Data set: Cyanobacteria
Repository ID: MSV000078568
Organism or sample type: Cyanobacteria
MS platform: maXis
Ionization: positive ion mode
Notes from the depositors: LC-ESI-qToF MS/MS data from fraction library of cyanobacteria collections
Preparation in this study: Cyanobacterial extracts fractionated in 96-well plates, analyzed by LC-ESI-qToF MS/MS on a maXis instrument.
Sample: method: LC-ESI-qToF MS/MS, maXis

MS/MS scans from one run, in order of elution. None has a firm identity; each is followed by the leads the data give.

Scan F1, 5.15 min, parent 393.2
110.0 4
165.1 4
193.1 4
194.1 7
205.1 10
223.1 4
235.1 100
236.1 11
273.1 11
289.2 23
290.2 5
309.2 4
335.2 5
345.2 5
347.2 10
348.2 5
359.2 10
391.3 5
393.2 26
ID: C20H34NaO6+; most likely C20H34O6 as [M+Na]+. No structure assigned. A better scan would help confirm this. Confidence 0.71.

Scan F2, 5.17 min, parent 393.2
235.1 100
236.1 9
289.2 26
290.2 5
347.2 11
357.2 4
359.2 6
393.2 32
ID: C20H34NaO6+; most likely C20H34O6 as [M+Na]+. No structure assigned. Confidence 0.72.

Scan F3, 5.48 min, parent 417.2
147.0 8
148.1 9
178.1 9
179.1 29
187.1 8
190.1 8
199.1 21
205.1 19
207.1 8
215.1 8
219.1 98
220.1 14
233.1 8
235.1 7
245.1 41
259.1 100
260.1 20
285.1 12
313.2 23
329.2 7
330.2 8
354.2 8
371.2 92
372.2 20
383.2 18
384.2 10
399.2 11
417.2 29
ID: C22H34NaO6+; most likely C22H34O6 as [M+Na]+. No structure assigned. A better scan would help confirm this. Confidence 0.73.

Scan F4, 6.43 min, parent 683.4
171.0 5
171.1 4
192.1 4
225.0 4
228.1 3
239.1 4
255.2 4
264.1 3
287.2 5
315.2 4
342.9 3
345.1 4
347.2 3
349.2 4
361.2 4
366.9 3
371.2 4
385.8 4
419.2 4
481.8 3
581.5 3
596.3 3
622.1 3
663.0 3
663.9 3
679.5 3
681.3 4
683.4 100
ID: Best ion formula, uncertain: C35H64NaO11+. This ion alone may not settle the call.

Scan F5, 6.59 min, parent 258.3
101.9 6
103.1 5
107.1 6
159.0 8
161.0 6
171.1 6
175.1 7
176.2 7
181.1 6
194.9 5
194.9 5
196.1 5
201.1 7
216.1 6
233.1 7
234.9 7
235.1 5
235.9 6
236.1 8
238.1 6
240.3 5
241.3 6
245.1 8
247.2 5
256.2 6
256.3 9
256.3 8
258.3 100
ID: Best ion formula, uncertain: C16H36NO+.

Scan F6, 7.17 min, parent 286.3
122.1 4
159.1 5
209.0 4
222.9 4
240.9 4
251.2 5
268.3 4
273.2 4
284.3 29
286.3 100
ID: Best ion formula, uncertain: C18H40NO+. A better scan would help confirm this.

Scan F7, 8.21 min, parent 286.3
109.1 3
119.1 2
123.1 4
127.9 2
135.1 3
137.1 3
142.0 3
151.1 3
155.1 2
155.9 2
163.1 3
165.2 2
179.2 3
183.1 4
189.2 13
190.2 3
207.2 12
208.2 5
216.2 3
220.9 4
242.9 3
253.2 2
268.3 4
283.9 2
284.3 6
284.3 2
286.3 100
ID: Best ion formula, uncertain: C18H40NO+. A better scan would help confirm this.

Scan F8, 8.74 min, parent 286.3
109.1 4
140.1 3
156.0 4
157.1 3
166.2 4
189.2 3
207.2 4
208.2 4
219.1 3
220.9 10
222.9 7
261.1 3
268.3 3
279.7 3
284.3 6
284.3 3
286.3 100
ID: Best ion formula, uncertain: C18H40NO+. A better scan would help confirm this.

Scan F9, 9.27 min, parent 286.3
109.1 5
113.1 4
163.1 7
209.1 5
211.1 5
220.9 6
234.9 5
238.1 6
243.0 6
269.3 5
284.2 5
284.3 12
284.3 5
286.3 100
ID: The ion is C18H40NO+. A better scan would help confirm this.

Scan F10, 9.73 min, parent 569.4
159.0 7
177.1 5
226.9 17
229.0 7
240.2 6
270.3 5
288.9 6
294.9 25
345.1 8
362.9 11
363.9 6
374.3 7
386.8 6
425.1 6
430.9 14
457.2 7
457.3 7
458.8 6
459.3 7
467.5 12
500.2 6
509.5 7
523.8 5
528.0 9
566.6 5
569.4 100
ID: Best ion formula, uncertain: C33H54NaO6+. This ion alone may not settle the call.

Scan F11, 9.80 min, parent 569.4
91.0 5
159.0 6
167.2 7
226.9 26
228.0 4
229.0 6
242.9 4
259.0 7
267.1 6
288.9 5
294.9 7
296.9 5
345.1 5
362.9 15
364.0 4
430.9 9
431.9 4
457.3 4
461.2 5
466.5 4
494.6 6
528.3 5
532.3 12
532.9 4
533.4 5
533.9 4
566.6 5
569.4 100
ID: The ion is C33H54NaO6+. This ion alone may not settle the call.

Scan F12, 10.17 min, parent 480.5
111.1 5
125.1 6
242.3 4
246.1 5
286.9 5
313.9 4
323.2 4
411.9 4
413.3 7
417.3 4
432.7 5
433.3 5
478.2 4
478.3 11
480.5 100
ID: Best ion formula, uncertain: C33H70N+. A better scan would help confirm this.

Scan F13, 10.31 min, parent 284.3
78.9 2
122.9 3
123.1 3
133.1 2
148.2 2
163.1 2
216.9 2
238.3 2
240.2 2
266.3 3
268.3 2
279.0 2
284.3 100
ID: Best ion formula, uncertain: C18H38NO+.

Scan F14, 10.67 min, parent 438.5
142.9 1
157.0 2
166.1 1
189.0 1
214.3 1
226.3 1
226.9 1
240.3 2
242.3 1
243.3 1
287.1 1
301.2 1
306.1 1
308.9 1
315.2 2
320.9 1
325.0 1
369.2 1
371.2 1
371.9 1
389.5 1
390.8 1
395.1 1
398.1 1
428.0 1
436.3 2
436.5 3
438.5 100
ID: Best ion formula, uncertain: C30H64N+.

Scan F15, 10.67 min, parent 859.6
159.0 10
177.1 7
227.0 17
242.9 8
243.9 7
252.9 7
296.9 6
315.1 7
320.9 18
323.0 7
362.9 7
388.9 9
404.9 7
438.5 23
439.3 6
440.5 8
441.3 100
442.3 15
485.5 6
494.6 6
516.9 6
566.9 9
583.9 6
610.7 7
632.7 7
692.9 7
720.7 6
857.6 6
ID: The ion is C52H84NaO8+. A better scan would help confirm this. Confidence 0.95.

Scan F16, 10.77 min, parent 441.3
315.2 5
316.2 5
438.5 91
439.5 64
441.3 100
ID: Best ion formula, uncertain: C26H42NaO4+.

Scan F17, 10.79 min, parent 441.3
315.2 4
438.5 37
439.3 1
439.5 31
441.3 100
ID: Best ion formula, uncertain: C26H42NaO4+.

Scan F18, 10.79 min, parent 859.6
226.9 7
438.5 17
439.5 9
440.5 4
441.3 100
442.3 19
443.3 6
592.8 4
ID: The ion is C52H84NaO8+. A better scan would help confirm this. Confidence 0.96.

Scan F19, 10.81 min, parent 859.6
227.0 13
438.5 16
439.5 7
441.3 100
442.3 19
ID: The ion is C52H84NaO8+. A better scan would help confirm this. Confidence 0.96.
